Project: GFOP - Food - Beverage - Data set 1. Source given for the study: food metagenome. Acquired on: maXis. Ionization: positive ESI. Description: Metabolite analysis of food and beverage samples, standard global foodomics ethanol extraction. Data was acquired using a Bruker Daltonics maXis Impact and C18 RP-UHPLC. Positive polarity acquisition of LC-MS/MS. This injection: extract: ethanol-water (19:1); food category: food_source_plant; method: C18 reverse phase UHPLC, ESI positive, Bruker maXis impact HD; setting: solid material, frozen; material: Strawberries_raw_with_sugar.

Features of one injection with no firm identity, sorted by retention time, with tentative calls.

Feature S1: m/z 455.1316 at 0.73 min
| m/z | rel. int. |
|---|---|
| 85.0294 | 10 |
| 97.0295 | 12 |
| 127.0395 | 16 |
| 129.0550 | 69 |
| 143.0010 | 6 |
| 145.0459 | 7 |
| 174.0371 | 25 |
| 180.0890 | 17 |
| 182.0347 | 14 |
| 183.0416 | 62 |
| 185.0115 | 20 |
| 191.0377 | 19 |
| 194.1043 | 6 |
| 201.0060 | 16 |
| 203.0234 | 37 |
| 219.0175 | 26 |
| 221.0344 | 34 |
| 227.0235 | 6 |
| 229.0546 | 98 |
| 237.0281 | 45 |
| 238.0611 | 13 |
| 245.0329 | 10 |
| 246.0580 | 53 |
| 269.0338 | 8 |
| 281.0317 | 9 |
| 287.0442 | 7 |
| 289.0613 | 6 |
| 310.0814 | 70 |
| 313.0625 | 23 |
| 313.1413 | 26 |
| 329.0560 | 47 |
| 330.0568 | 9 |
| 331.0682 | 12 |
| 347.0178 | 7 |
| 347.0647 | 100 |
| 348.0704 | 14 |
By mass alone: 129.0550 C6H9O3+, 127.0395 C6H7O3+. No formula scored well. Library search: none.

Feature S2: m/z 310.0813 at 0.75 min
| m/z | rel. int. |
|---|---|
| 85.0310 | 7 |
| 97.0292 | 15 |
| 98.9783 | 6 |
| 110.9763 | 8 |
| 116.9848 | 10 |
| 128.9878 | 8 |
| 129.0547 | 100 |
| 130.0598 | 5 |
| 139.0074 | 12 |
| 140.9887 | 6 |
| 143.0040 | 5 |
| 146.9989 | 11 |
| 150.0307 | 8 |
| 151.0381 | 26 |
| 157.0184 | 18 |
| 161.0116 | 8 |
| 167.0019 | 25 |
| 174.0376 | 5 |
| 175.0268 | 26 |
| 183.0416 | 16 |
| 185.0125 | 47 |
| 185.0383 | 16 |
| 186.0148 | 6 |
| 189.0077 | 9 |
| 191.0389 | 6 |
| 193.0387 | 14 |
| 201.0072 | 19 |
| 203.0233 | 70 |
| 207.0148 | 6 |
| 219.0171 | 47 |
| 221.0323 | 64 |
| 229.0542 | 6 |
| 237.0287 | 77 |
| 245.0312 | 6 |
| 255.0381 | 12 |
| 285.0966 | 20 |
By mass alone: 129.0547 C6H9O3+, 97.0292 C5H5O2+. No formula scored well. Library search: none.

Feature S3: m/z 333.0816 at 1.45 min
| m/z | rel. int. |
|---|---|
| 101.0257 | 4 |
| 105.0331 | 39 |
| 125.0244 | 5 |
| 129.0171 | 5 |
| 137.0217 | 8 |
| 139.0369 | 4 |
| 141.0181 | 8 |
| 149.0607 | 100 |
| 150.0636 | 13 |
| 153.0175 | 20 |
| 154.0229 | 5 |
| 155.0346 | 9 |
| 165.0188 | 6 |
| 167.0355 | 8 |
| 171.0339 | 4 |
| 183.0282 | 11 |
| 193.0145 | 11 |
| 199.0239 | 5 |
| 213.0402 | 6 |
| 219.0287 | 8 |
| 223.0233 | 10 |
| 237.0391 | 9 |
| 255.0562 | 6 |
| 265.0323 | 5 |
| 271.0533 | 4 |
Precursor loses C6H12O6 to 153.0175. By mass alone: 155.0346 C7H7O4+. No formula scored well. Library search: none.
